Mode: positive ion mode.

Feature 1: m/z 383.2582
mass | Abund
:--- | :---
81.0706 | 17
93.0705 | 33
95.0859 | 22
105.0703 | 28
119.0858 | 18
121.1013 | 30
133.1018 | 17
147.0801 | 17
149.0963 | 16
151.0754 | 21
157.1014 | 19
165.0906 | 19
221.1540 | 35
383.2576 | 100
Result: Likely formula C25H34O3 ([M+H]+, ion C25H35O3+). Likely class: Prenol lipids. Energy setting: 27.5.
Peak formulas, by exact mass: 81.0706: C6H9+; 93.0705: C7H9+; 95.0859: C7H11+; 105.0703: C8H9+; 119.0858: C9H11+; 121.1013: C9H13+; 133.1018: C10H13+; 147.0801: C10H11O+; 149.0963: C10H13O+; 151.0754: C9H11O2+; 157.1014: C12H13+; 165.0906: C10H13O2+; 221.1540: C14H21O2+; 383.2576: C25H35O3+ (precursor)
Chance of each structure for C25H34O3 [M+H]+: 5,6-epoxy-3-hydroxy-5,6-dihydro-12'-apo-beta-caroten-12'-al, CC(C=O)=CC=CC=C(C)C=CC=C(C)C=CC12OC1(C)CC(O)CC2(C)C, p=0.25; CC(C=O)=CC=CC=C(C)C=CC=C(C)C=C=C1C(C)(C)CC(O)CC1(C)O, p=0.04; CC(C=CC=C(C)C=CC1=C(C)C(=O)C(O)CC1(C)C)=CC=CC=C(C)CO (in silico), p=0.03; other, p=0.68

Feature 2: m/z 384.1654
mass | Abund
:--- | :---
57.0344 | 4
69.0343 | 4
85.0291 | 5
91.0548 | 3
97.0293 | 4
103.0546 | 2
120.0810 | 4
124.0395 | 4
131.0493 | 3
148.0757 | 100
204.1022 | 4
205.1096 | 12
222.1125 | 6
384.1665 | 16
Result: Likely formula C18H25NO8 ([M+H]+, ion C18H26NO8+). Energy setting: 27.5.
Peak formulas, by exact mass: 85.0291: C4H5O2+; 120.0810: C8H10N+; 148.0757: C9H10NO+; 205.1096: C12H15NO2+•; 222.1125: C12H16NO3+; 384.1665: C18H26NO8+ (precursor)

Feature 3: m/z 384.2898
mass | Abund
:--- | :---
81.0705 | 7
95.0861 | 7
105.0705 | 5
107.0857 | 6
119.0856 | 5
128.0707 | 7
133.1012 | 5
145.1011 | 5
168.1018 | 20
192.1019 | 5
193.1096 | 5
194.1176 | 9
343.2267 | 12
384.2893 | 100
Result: Best ion formula, uncertain: C25H38NO2+. Energy setting: 27.5.
Peak formulas, by exact mass: 81.0705: C6H9+; 95.0861: C7H11+; 105.0705: C8H9+; 107.0857: C8H11+; 119.0856: C9H11+; 128.0707: C6H10NO2+; 133.1012: C10H13+; 145.1011: C11H13+; 168.1018: C9H14NO2+; 192.1019: C11H14NO2+; 193.1096: C11H15NO2+•; 194.1176: C11H16NO2+; 384.2893: C25H38NO2+ (precursor)

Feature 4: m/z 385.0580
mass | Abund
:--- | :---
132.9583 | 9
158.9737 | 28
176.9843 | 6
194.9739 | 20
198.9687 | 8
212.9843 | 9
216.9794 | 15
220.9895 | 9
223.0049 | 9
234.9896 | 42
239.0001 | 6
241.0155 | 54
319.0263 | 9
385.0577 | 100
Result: Probably not a sample metabolite as such: iron adduct ion, FeC15H21O8+. Energy setting: 27.5.

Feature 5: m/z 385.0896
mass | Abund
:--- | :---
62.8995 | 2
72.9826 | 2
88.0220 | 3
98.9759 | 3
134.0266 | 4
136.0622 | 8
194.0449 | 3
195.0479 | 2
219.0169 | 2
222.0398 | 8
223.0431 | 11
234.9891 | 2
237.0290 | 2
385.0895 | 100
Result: By mass alone: 136.0622 C5H6N5+. Commonly read as 136.0622 (protonated adenine), though other structures fit. No formula scored well. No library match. Energy setting: 27.5.

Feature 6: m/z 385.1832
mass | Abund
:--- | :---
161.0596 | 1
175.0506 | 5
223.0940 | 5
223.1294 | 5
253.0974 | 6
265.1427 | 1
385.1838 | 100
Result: Neutral losses: C6H10O5 to 223.1294. No formula scored well. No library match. Energy setting: 27.5.

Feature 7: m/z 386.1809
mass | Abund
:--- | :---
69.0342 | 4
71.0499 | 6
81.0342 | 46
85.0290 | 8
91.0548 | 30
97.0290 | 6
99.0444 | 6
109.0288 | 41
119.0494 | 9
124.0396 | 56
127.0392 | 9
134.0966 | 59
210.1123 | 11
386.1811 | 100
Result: Best ion formula, uncertain: C18H28NO8+. Energy setting: 27.5.
Peak formulas, by exact mass: 69.0342: C4H5O+; 71.0499: C4H7O+; 81.0342: C5H5O+; 85.0290: C4H5O2+; 91.0548: C7H7+; 97.0290: C5H5O2+; 99.0444: C5H7O2+; 109.0288: C6H5O2+; 119.0494: C8H7O+; 124.0396: C6H6NO2+; 127.0392: C6H7O3+; 134.0966: C9H12N+; 210.1123: C11H16NO3+; 386.1811: C18H28NO8+ (precursor)

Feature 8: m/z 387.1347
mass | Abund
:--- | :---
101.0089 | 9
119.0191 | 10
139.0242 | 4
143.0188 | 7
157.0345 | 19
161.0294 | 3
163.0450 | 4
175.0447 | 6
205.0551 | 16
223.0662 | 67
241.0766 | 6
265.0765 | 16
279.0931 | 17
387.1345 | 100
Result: Candidate ion formulas, none certain: C18H24N2NaO4S+ (score 0.11, explains 90%). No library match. Energy setting: 27.5.

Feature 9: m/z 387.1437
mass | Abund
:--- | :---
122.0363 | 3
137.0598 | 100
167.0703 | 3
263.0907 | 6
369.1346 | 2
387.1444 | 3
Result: Likely formula C21H22O7 ([M+H]+, ion C21H23O7+). Energy setting: 27.5.
Peak formulas, by exact mass: 137.0598: C8H9O2+; 263.0907: C14H15O5+; 387.1444: C21H23O7+ (precursor)

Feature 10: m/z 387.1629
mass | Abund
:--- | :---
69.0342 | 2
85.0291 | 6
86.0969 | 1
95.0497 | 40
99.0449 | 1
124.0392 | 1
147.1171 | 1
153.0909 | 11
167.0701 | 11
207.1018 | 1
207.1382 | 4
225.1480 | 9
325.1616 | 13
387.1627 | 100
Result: By mass alone: 95.0497 C6H7O+. Candidate ion formulas, none certain: C16H28NaO9+ (score 0.27, explains 63%). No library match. Energy setting: 27.5.

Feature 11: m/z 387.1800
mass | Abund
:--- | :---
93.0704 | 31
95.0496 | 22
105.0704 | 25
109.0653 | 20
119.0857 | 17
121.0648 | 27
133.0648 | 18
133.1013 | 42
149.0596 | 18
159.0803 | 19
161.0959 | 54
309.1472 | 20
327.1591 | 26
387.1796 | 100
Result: Likely formula C22H26O6 ([M+H]+, ion C22H27O6+). Energy setting: 27.5.
Peak formulas, by exact mass: 93.0704: C7H9+; 95.0496: C6H7O+; 105.0704: C8H9+; 109.0653: C7H9O+; 119.0857: C9H11+; 121.0648: C8H9O+; 133.0648: C9H9O+; 133.1013: C10H13+; 149.0596: C9H9O2+; 159.0803: C11H11O+; 161.0959: C11H13O+; 327.1591: C20H23O4+ loss of C2H4O2; 387.1796: C22H27O6+ (precursor)

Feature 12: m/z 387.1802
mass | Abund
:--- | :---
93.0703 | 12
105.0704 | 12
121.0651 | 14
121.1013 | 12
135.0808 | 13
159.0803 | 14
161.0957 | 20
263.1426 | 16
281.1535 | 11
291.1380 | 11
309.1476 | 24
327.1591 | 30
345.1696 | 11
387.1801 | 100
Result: Likely formula C22H26O6 ([M+H]+, ion C22H27O6+). Energy setting: 27.5.
Peak formulas, by exact mass: 93.0703: C7H9+; 105.0704: C8H9+; 121.0651: C8H9O+; 121.1013: C9H13+; 135.0808: C9H11O+; 159.0803: C11H11O+; 161.0957: C11H13O+; 263.1426: C19H19O+; 281.1535: C19H21O2+; 291.1380: C20H19O2+ loss of C2H8O4; 327.1591: C20H23O4+ loss of C2H4O2; 345.1696: C20H25O5+ loss of C2H2O; 387.1801: C22H27O6+ (precursor)

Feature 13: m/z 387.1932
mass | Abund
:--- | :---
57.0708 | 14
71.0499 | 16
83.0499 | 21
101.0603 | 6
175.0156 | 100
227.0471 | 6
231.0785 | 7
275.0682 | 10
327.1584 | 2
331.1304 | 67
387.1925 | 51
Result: Best ion formula, uncertain: C21H27N2O5+. Energy setting: 27.5.

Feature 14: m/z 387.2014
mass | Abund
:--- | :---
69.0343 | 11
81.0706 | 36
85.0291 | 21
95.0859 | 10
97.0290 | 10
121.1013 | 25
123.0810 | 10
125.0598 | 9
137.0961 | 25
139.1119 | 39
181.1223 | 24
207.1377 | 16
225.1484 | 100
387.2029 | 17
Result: Likely formula C19H30O8 ([M+H]+, ion C19H31O8+). Energy setting: 27.5.
Peak formulas, by exact mass: 69.0343: C4H5O+; 81.0706: C6H9+; 85.0291: C4H5O2+; 95.0859: C7H11+; 97.0290: C5H5O2+; 121.1013: C9H13+; 123.0810: C8H11O+; 125.0598: C7H9O2+; 137.0961: C9H13O+; 139.1119: C9H15O+; 181.1223: C11H17O2+; 207.1377: C13H19O2+; 225.1484: C13H21O3+; 387.2029: C19H31O8+ (precursor)
Chance of each structure for C19H30O8 [M+H]+: CC(=O)C=CC12OC1(C)CC(OC1OC(CO)C(O)C(O)C1O)CC2(C)C, p=0.05; CC1=CC(=O)CC(C)(C)C1C(=O)CC(C)OC1OC(CO)C(O)C(O)C1O (in silico), p=0.04; CC1=CC(=O)CC(C)(C)C1C1OC1C(C)OC1OC(CO)C(O)C(O)C1O (in silico), p=0.03; other, p=0.88

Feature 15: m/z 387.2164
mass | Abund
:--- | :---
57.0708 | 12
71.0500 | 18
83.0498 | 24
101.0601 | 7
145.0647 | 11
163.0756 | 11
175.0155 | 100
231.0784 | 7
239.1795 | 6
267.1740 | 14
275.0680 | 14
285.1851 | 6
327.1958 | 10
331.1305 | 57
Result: Neutral losses: C2H4O2 to 327.1958. By mass alone: 101.0601 C5H9O2+. No formula scored well. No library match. Energy setting: 27.5.

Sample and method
Species named by the depositors: Taxus wallichiana var. chinensis
MS platform: Q Exactive
Study: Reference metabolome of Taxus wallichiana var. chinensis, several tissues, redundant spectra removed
